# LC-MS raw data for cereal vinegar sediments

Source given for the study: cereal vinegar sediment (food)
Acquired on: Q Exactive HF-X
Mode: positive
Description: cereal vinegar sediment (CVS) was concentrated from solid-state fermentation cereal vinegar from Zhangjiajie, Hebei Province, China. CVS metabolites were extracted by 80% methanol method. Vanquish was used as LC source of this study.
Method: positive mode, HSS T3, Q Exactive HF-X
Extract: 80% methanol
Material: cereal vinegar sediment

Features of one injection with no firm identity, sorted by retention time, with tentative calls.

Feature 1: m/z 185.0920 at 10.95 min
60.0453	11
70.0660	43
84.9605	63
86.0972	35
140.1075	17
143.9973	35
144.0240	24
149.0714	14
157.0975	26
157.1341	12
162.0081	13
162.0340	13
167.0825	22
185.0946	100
Precursor loses H2O to 167.0825, CO to 157.0975, 2 H2O to 149.0714. Low-mass fragments fit 167.0825 C8H11N2O2+, 157.0975 C7H13N2O2+, 86.0972 C5H12N+, 70.0660 C4H8N+.

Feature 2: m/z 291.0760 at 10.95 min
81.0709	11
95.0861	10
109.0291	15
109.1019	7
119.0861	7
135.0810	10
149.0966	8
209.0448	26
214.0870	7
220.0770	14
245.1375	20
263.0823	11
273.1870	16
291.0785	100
Precursor loses CO to 263.0823. Low-mass fragments fit 135.0810 C9H11O+, 109.1019 C8H13+, 109.0291 C6H5O2+, 95.0861 C7H11+.

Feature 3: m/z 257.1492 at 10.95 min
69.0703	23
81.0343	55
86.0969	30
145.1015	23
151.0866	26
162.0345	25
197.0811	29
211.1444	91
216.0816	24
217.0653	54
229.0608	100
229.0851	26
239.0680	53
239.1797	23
The ion is C12H21N2O4+. This ion alone may not settle the call.

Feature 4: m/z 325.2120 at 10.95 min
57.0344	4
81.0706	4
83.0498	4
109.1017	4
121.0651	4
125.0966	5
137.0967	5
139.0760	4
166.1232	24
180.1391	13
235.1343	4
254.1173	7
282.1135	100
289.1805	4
Ion formula probably C17H29N2O4+. This ion alone may not settle the call. Some main peaks are unassigned, so the spectrum may be mixed.

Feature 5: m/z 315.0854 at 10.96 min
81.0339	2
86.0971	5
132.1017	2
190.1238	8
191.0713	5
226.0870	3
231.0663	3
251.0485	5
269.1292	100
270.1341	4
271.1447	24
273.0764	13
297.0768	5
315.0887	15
Likely metal adduct ion.

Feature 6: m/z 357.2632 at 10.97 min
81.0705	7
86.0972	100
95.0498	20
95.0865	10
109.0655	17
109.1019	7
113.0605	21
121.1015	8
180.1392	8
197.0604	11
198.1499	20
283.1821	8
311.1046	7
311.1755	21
Low-mass fragments fit 121.1015 C9H13+, 113.0605 C6H9O2+, 109.1019 C8H13+, 109.0655 C7H9O+, 95.0865 C7H11+, 95.0498 C6H7O+, 86.0972 C5H12N+, 81.0705 C6H9+.

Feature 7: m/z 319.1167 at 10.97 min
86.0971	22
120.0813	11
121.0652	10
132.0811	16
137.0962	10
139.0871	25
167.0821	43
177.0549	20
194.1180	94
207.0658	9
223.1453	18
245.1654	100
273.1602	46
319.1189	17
Low-mass fragments fit 167.0821 C8H11N2O2+, 139.0871 C7H11N2O+, 137.0962 C9H13O+, 132.0811 C9H10N+, 121.0652 C8H9O+, 120.0813 C8H10N+, 86.0971 C5H12N+.

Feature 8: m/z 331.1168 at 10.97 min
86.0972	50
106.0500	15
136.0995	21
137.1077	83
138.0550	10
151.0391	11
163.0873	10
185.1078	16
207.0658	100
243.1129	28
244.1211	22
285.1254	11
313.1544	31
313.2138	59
Low-mass fragments fit 137.1077 C8H13N2+, 106.0500 C3H8NO3+, 86.0972 C5H12N+.

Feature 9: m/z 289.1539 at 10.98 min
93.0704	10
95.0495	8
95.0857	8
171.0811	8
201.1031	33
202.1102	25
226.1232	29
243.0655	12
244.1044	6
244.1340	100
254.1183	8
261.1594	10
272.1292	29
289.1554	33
Ion formula probably C16H21N2O3+.
Peak formulas, by exact mass: 93.0704 C7H9+; 95.0495 C6H7O+; 95.0857 C7H11+; 171.0811 C12H11O+; 201.1031 C12H13N2O+ (loss of C4H8O2); 202.1102 C12H14N2O+•; 226.1232 C15H16NO+ (loss of CH5NO2); 244.1340 C15H18NO2+ (loss of CH3NO); 254.1183 C16H16NO2+ (loss of H2O + NH3); 272.1292 C16H18NO3+ (loss of NH3); 289.1554 C16H21N2O3+ (precursor)

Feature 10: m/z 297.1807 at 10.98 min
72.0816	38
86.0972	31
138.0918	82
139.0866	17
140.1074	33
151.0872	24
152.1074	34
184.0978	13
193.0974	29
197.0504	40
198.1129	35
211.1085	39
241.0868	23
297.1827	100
Ion formula probably C15H25N2O4+.
Peak formulas, by exact mass: 72.0816 C4H10N+; 86.0972 C5H12N+; 138.0918 C8H12NO+; 139.0866 C7H11N2O+; 140.1074 C8H14NO+; 151.0872 C8H11N2O+; 152.1074 C9H14NO+; 184.0978 C9H14NO3+; 193.0974 C10H13N2O2+; 198.1129 C10H16NO3+ (loss of C5H9NO); 211.1085 C10H15N2O3+ (loss of C5H10O); 297.1827 C15H25N2O4+ (precursor)

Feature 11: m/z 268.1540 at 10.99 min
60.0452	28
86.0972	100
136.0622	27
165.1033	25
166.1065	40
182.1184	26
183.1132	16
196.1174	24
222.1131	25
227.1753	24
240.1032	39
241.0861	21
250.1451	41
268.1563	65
The ion is C14H22NO4+.

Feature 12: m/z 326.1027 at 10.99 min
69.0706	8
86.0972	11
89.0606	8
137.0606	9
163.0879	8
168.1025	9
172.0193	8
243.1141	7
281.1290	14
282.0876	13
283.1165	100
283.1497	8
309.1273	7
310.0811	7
Low-mass fragments fit 137.0606 C8H9O2+, 89.0606 C4H9O2+, 86.0972 C5H12N+, 69.0706 C5H9+.

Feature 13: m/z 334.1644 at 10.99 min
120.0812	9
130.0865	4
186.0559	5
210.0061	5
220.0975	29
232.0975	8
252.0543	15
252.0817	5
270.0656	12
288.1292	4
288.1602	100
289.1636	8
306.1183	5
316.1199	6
Ion C18H24NO5+, likely [M+H]+ of C18H23NO5; structure open.
Peak formulas, by exact mass: 120.0812 C8H10N+; 130.0865 C6H12NO2+; 186.0559 C11H8NO2+; 220.0975 C12H14NO3+; 232.0975 C13H14NO3+; 288.1602 C17H22NO3+ (loss of CH2O2)

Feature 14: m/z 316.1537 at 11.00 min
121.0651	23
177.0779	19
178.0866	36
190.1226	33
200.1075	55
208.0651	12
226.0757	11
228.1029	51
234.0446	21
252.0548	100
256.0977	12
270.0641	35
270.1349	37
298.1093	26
Ion C18H22NO4+, likely [M+H]+ of C18H21NO4; structure open.

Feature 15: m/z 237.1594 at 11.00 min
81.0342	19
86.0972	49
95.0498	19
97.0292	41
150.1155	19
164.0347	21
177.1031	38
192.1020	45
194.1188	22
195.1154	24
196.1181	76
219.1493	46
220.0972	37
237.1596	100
Ion formula probably C13H21N2O2+.
Peak formulas, by exact mass: 81.0342 C5H5O+; 86.0972 C5H12N+; 95.0498 C6H7O+; 97.0292 C5H5O2+; 150.1155 C9H14N2+•; 177.1031 C10H13N2O+ (loss of C3H8O); 192.1020 C11H14NO2+ (loss of C2H7N); 194.1188 C11H16NO2+ (loss of C2H5N); 219.1493 C13H19N2O+ (loss of H2O); 237.1596 C13H21N2O2+ (precursor)

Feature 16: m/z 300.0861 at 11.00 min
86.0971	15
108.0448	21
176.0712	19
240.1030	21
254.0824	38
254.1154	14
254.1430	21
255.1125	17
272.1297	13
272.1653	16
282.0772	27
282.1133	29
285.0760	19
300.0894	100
Ion formula probably C16H14NO5+. This scan alone may not settle the call.

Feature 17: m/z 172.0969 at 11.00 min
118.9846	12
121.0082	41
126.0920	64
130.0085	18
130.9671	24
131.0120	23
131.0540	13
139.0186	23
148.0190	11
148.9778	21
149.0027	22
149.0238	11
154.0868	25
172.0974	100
Ion C8H14NO3+, likely [M+H]+ of C8H13NO3; structure open.

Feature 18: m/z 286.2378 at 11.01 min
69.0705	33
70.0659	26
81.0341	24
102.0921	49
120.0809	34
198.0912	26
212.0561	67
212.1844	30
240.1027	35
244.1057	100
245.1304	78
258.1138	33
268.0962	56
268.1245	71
Ion formula probably C16H32NO3+.

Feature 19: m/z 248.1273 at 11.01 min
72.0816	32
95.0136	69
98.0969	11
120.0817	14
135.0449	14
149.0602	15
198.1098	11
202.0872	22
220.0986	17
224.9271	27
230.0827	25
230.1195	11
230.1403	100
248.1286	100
Precursor loses C2H6O to 202.0872. Low-mass fragments fit 120.0817 C8H10N+, 98.0969 C6H12N+, 95.0136 C5H3O2+, 72.0816 C4H10N+.

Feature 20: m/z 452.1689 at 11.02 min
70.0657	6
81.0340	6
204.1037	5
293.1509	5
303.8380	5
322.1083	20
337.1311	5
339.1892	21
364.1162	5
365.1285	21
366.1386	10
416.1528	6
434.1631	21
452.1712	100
Ion formula probably C25H26NO7+. This scan alone may not settle the call.
Peak formulas, by exact mass: 70.0657 C4H8N+; 81.0340 C5H5O+; 204.1037 C12H14NO2+; 322.1083 C19H16NO4+; 365.1285 C21H19NO5+•; 434.1631 C25H24NO6+ (loss of H2O); 452.1712 C25H26NO7+ (precursor)

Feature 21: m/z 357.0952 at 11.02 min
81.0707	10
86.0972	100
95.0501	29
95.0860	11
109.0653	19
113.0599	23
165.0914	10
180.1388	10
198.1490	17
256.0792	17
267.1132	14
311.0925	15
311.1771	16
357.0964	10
Low-mass fragments fit 113.0599 C6H9O2+, 109.0653 C7H9O+, 95.0860 C7H11+, 95.0501 C6H7O+, 86.0972 C5H12N+, 81.0707 C6H9+.

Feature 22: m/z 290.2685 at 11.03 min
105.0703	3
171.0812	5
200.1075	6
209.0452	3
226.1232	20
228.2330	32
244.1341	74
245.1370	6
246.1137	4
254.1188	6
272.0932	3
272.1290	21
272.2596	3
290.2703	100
Ion formula probably C16H36NO3+. The call may need more than this one scan.

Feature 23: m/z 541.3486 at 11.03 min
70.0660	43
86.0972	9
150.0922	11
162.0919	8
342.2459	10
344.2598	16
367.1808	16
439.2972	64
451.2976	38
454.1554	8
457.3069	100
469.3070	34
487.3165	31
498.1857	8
Ion formula probably C28H49N2O8+.
Peak formulas, by exact mass: 70.0660 C4H8N+; 86.0972 C5H12N+; 150.0922 C9H12NO+; 162.0919 C10H12NO+; 344.2598 C22H34NO2+; 439.2972 C27H39N2O3+; 451.2976 C28H39N2O3+ (loss of H10O5); 457.3069 C27H41N2O4+ (loss of CH8O4); 469.3070 C28H41N2O4+ (loss of H8O4); 487.3165 C25H45NO8+•

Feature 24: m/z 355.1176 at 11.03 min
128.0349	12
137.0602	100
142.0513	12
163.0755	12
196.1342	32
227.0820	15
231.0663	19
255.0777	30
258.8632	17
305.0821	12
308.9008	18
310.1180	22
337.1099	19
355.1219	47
Low-mass fragments fit 128.0349 C5H6NO3+.

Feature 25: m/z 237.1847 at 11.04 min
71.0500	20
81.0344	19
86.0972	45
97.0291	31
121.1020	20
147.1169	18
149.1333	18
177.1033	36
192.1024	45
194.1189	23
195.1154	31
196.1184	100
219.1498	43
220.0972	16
Low-mass fragments fit 149.1333 C11H17+, 121.1020 C9H13+, 97.0291 C5H5O2+, 86.0972 C5H12N+, 81.0344 C5H5O+, 71.0500 C4H7O+.

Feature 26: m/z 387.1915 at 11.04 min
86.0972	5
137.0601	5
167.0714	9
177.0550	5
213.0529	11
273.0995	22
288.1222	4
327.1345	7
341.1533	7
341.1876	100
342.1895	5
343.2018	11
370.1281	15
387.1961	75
Precursor loses CH2O2 to 341.1876. Low-mass fragments fit 167.0714 C9H11O3+.

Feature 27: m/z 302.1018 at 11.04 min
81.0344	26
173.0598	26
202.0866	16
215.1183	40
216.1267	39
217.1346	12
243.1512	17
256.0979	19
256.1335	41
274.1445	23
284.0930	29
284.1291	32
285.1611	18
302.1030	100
Ion formula probably C16H16NO5+. This ion alone may not settle the call.

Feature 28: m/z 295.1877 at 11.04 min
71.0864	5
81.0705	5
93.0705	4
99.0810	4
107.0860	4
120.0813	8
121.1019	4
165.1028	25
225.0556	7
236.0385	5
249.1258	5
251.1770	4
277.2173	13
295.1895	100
Low-mass fragments fit 99.0810 C6H11O+, 93.0705 C7H9+, 81.0705 C6H9+, 71.0864 C5H11+.

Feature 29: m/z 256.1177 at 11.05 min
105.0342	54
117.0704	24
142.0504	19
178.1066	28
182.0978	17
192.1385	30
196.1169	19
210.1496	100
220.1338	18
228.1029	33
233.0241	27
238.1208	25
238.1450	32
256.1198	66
The ion is C12H18NO5+. This ion alone may not settle the call.
